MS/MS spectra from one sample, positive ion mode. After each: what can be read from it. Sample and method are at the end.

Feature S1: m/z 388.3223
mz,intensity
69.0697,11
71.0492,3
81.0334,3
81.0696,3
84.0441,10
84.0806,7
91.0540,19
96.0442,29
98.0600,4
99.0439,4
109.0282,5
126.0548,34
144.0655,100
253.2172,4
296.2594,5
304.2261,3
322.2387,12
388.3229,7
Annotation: By mass alone: 144.0655 C6H10NO3+, 126.0548 C6H8NO2+, 109.0282 C6H5O2+, 96.0442 C5H6NO+, 91.0540 C7H7+, 84.0806 C5H10N+, 84.0441 C4H6NO+, 69.0697 C5H9+. Commonly read as 91.0540 (benzyl or tropylium), though other structures fit. Retention 501 s.

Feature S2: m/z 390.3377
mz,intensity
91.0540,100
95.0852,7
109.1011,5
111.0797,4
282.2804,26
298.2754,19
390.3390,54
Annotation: By mass alone: 95.0852 C7H11+, 91.0540 C7H7+. Commonly read as 91.0540 (benzyl or tropylium), though other structures fit. Formula candidates: C25H44NO2+, score 0.30. Retention 501 s.

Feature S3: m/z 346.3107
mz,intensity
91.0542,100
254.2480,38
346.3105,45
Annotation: Ion C23H40NO+, likely [M]+ of C23H40NO; structure open. Likely class: Benzene and substituted derivatives. Confidence 0.89. Retention 502 s.
Chance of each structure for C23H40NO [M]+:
0.06 CC(=O)CCCCCCCCCCCC[N+](C)(C)Cc1ccccc1
0.04 CCCCCCCCCCCC(=O)CC[N+](C)(C)Cc1ccccc1 (in silico)
0.03 CCCCCCCCC(=O)CCCCC[N+](C)(C)Cc1ccccc1 (in silico)
0.87 something else
Assigned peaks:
91.0542 = C7H7+
254.2480 = C16H32NO+ (loss of C7H8)
346.3105 = C23H40NO+ precursor

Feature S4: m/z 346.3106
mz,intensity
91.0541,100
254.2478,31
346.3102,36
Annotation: Ion C23H40NO+, likely [M]+ of C23H40NO; structure open. Likely class: Benzene and substituted derivatives. Confidence 0.89. Retention 508 s.
Chance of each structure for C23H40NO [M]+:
0.06 CC(=O)CCCCCCCCCCCC[N+](C)(C)Cc1ccccc1
0.04 CCCCCCCCCCCC(=O)CC[N+](C)(C)Cc1ccccc1 (in silico)
0.03 CCCCCCCCC(=O)CCCCC[N+](C)(C)Cc1ccccc1 (in silico)
0.87 something else
Assigned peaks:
91.0541 = C7H7+
254.2478 = C16H32NO+ (loss of C7H8)
346.3102 = C23H40NO+ precursor

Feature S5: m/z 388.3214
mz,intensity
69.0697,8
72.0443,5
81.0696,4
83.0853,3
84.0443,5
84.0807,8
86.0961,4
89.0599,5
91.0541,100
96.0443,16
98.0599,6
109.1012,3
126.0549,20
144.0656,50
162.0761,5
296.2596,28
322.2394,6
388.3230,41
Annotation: Best ion formula, uncertain: C25H42NO2+. A better scan would help confirm this. Confidence 0.72. Retention 509 s.
Assigned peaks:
69.0697 = C5H9+
72.0443 = C3H6NO+
84.0443 = C4H6NO+
84.0807 = C5H10N+
86.0961 = C5H12N+
91.0541 = C7H7+
96.0443 = C5H6NO+
98.0599 = C5H8NO+
126.0549 = C6H8NO2+
388.3230 = C25H42NO2+ precursor

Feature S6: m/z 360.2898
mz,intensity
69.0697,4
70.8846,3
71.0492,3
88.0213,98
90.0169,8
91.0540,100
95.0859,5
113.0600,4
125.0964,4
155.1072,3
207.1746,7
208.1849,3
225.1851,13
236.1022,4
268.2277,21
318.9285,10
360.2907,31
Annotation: Ion formula C23H38NO2+; adduct and structure open. Likely class: Benzene and substituted derivatives. A better scan would help confirm this. Confidence 0.98. Retention 514 s.
Assigned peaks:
69.0697 = C5H9+
91.0540 = C7H7+
95.0859 = C7H11+
113.0600 = C6H9O2+
125.0964 = C8H13O+
207.1746 = C14H23O+
225.1851 = C14H25O2+
268.2277 = C16H30NO2+ (loss of C7H8)
360.2907 = C23H38NO2+ precursor

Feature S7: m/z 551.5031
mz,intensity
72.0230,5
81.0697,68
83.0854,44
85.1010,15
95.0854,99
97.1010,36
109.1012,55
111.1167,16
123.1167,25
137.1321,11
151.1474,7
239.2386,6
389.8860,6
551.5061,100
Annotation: Best ion formula, uncertain: C35H67O4+. Likely class: Glycerolipids. Confidence 0.70. Retention 514 s.
Assigned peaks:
81.0697 = C6H9+
83.0854 = C6H11+
85.1010 = C6H13+
95.0854 = C7H11+
97.1010 = C7H13+
109.1012 = C8H13+
111.1167 = C8H15+
123.1167 = C9H15+
137.1321 = C10H17+
151.1474 = C11H19+
551.5061 = C35H67O4+ precursor

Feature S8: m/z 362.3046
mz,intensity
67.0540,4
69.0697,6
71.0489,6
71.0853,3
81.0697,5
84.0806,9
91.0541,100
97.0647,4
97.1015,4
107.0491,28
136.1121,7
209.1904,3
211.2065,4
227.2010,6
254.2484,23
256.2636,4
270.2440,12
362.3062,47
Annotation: Ion C23H40NO2+, likely [M]+ of C23H40NO2; structure open. Confidence 0.73. Retention 519 s.
Assigned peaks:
67.0540 = C5H7+
69.0697 = C5H9+
71.0489 = C4H7O+
81.0697 = C6H9+
84.0806 = C5H10N+
91.0541 = C7H7+
107.0491 = C7H7O+
136.1121 = C9H14N+
227.2010 = C14H27O2+
254.2484 = C16H32NO+
362.3062 = C23H40NO2+ precursor

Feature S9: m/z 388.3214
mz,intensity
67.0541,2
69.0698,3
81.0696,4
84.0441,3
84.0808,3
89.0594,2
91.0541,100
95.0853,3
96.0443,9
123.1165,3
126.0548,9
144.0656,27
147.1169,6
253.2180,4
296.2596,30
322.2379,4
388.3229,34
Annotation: Ion C25H42NO2+, likely [M]+ of C25H42NO2; structure open. Confidence 0.82. Retention 521 s.
Assigned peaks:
91.0541 = C7H7+
96.0443 = C5H6NO+
126.0548 = C6H8NO2+
147.1169 = C11H15+
388.3229 = C25H42NO2+ precursor

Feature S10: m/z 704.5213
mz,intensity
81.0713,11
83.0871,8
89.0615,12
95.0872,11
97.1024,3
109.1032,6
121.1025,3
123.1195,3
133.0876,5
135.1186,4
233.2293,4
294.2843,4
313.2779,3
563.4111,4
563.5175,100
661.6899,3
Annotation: Ion C38H75NO8P+, likely [M+H]+ of C38H74NO8P; structure open. Confidence 0.85. Retention 521 s.
Chance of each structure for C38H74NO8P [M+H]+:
0.11 CCCCCCCCCCCCCCCC(=O)OCC(COP(=O)(O)OCCN)OC(=O)CCCCCCCC1CC1CCCCCC
0.05 CCCCCCCCCCCCCCCC(=O)OC(COC(=O)CCCCCCCC1CC1CCCCCC)COP(=O)(O)OCCN
0.84 something else

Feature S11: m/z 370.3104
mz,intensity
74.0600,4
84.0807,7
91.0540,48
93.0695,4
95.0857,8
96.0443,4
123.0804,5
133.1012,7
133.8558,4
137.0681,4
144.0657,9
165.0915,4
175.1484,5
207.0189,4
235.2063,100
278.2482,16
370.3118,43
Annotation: Best ion formula, uncertain: C25H40NO+. This ion alone may not settle the call. Confidence 0.55. Retention 522 s.
Assigned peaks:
74.0600 = C3H8NO+
84.0807 = C5H10N+
91.0540 = C7H7+
95.0857 = C7H11+
123.0804 = C8H11O+
133.1012 = C10H13+
175.1484 = C13H19+
235.2063 = C16H27O+
278.2482 = C18H32NO+ (loss of C7H8)
370.3118 = C25H40NO+ precursor

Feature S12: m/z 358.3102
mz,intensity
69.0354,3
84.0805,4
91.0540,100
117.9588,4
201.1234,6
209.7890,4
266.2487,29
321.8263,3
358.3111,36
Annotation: Best ion formula, uncertain: C24H40NO+. Confidence 0.68. Retention 522 s.
Assigned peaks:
84.0805 = C5H10N+
91.0540 = C7H7+
358.3111 = C24H40NO+ precursor

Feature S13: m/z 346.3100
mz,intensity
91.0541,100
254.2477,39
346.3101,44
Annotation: Ion C23H40NO+, likely [M]+ of C23H40NO; structure open. Likely class: Benzene and substituted derivatives. Confidence 0.89. Retention 525 s.
Chance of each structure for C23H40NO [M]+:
0.06 CC(=O)CCCCCCCCCCCC[N+](C)(C)Cc1ccccc1
0.04 CCCCCCCCCCCC(=O)CC[N+](C)(C)Cc1ccccc1 (in silico)
0.03 CCCCCCCCC(=O)CCCCC[N+](C)(C)Cc1ccccc1 (in silico)
0.87 something else
Assigned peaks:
91.0541 = C7H7+
254.2477 = C16H32NO+ (loss of C7H8)
346.3101 = C23H40NO+ precursor

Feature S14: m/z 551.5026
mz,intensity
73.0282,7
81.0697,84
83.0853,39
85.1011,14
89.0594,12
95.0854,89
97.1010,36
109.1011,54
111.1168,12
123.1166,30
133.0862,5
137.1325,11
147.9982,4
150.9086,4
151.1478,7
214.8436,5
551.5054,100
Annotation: Best ion formula, uncertain: C35H67O4+. Likely class: Glycerolipids. Confidence 0.70. Retention 525 s.
Assigned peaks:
73.0282 = C3H5O2+
81.0697 = C6H9+
83.0853 = C6H11+
85.1011 = C6H13+
95.0854 = C7H11+
97.1010 = C7H13+
109.1011 = C8H13+
111.1168 = C8H15+
123.1166 = C9H15+
137.1325 = C10H17+
151.1478 = C11H19+
551.5054 = C35H67O4+ precursor

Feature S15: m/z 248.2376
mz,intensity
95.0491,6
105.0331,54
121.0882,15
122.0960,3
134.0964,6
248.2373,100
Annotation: Best ion formula, uncertain: C17H30N+. Retention 526 s.

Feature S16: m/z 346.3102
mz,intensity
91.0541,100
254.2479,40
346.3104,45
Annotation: Ion C23H40NO+, likely [M]+ of C23H40NO; structure open. Likely class: Benzene and substituted derivatives. Confidence 0.89. Retention 530 s.
Chance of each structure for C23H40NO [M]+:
0.06 CC(=O)CCCCCCCCCCCC[N+](C)(C)Cc1ccccc1
0.04 CCCCCCCCCCCC(=O)CC[N+](C)(C)Cc1ccccc1 (in silico)
0.03 CCCCCCCCC(=O)CCCCC[N+](C)(C)Cc1ccccc1 (in silico)
0.87 something else
Assigned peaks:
91.0541 = C7H7+
254.2479 = C16H32NO+ (loss of C7H8)
346.3104 = C23H40NO+ precursor

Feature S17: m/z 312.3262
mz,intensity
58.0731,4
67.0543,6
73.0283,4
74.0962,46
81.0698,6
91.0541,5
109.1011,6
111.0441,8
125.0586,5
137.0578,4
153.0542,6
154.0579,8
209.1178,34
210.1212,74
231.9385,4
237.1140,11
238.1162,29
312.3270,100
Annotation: By mass alone: 111.0441 C6H7O2+, 109.1011 C8H13+, 91.0541 C7H7+, 81.0698 C6H9+, 74.0962 C4H12N+, 73.0283 C3H5O2+, 67.0543 C5H7+. Retention 531 s.

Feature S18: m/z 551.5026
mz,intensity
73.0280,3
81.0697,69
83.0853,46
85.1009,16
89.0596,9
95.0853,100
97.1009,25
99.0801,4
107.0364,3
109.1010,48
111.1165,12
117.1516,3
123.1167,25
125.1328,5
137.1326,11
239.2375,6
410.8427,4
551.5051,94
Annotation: Best ion formula, uncertain: C35H67O4+. Likely class: Glycerolipids. Confidence 0.70. Retention 531 s.
Assigned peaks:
81.0697 = C6H9+
83.0853 = C6H11+
85.1009 = C6H13+
95.0853 = C7H11+
97.1009 = C7H13+
99.0801 = C6H11O+
109.1010 = C8H13+
111.1165 = C8H15+
123.1167 = C9H15+
125.1328 = C9H17+
137.1326 = C10H17+
239.2375 = C16H31O+
551.5051 = C35H67O4+ precursor

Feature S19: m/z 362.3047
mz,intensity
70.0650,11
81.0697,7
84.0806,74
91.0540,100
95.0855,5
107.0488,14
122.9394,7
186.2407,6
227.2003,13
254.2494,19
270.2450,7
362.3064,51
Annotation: Ion C23H40NO2+, likely [M]+ of C23H40NO2; structure open. Confidence 0.85. Retention 532 s.
Assigned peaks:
70.0650 = C4H8N+
81.0697 = C6H9+
84.0806 = C5H10N+
91.0540 = C7H7+
95.0855 = C7H11+
107.0488 = C7H7O+
227.2003 = C14H27O2+
362.3064 = C23H40NO2+ precursor

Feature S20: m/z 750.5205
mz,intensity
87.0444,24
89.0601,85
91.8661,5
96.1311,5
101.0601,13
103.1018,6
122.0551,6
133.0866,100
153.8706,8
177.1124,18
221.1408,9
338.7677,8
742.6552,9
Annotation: By mass alone: 101.0601 C5H9O2+, 89.0601 C4H9O2+, 87.0444 C4H7O2+. Commonly read as 89.0601 (polyethylene glycol unit), though other structures fit. Retention 533 s.

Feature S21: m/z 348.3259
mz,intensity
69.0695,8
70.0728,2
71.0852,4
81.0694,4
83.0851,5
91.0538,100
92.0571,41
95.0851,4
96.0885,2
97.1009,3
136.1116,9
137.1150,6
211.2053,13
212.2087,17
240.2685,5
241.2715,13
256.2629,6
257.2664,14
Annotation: Ion C23H42NO+, likely [M]+ of C23H42NO; structure open. Likely class: Benzene and substituted derivatives. Confidence 0.83. Retention 534 s.
Assigned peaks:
69.0695 = C5H9+
71.0852 = C5H11+
83.0851 = C6H11+
91.0538 = C7H7+
136.1116 = C9H14N+
211.2053 = C14H27O+
240.2685 = C16H34N+
256.2629 = C16H34NO+ (loss of C7H8)

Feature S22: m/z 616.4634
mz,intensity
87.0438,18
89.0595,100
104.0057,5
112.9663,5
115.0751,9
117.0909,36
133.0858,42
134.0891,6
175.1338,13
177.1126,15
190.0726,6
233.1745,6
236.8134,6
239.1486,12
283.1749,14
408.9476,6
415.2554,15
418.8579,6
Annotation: Ion C30H66NO11+, likely [M+NH4]+ of C30H62O11; structure open. Confidence 0.86. Retention 534 s.
Assigned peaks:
87.0438 = C4H7O2+
89.0595 = C4H9O2+
115.0751 = C6H11O2+
117.0909 = C6H13O2+
133.0858 = C6H13O3+
177.1126 = C8H17O4+
233.1745 = C12H25O4+
239.1486 = C10H23O6+
283.1749 = C12H27O7+

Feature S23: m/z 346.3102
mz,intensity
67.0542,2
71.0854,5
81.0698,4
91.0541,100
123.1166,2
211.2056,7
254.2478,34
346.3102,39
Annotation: Ion C23H40NO+, likely [M]+ of C23H40NO; structure open. Likely class: Benzene and substituted derivatives. Confidence 0.89. Retention 538 s.
Chance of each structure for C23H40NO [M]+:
0.06 CC(=O)CCCCCCCCCCCC[N+](C)(C)Cc1ccccc1
0.04 CCCCCCCCCCCC(=O)CC[N+](C)(C)Cc1ccccc1 (in silico)
0.03 CCCCCCCCC(=O)CCCCC[N+](C)(C)Cc1ccccc1 (in silico)
0.87 something else
Assigned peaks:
71.0854 = C5H11+
81.0698 = C6H9+
91.0541 = C7H7+
211.2056 = C14H27O+
254.2478 = C16H32NO+ (loss of C7H8)
346.3102 = C23H40NO+ precursor

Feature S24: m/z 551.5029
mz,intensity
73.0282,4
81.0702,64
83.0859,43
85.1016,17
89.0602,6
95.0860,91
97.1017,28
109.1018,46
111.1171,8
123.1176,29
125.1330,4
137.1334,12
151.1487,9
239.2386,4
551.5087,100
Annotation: By mass alone: 111.1171 C8H15+, 85.1016 C6H13+, 83.0859 C6H11+, 81.0702 C6H9+. Retention 538 s.

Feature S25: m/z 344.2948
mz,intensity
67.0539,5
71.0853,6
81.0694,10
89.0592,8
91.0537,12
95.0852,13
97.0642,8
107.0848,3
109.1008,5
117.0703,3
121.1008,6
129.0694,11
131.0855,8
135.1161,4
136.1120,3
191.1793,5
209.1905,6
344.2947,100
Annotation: Best ion formula, uncertain: C23H38NO+. A better scan would help confirm this. Confidence 0.74. Retention 539 s.
Assigned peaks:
67.0539 = C5H7+
71.0853 = C5H11+
81.0694 = C6H9+
91.0537 = C7H7+
95.0852 = C7H11+
97.0642 = C6H9O+
107.0848 = C8H11+
109.1008 = C8H13+
117.0703 = C9H9+
121.1008 = C9H13+
129.0694 = C10H9+
131.0855 = C10H11+
135.1161 = C10H15+
136.1120 = C9H14N+
191.1793 = C14H23+
209.1905 = C14H25O+
344.2947 = C23H38NO+ precursor

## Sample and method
Organism: Escherichia coli
Mass spectrometer: Orbitrap ID-X
Preparation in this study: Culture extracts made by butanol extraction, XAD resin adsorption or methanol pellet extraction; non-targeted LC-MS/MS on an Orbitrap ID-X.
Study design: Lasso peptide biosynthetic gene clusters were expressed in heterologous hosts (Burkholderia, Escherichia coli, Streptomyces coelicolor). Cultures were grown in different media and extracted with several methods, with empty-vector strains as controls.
Extract: butanol
Method: Orbitrap ID-X LC-MS/MS
Study: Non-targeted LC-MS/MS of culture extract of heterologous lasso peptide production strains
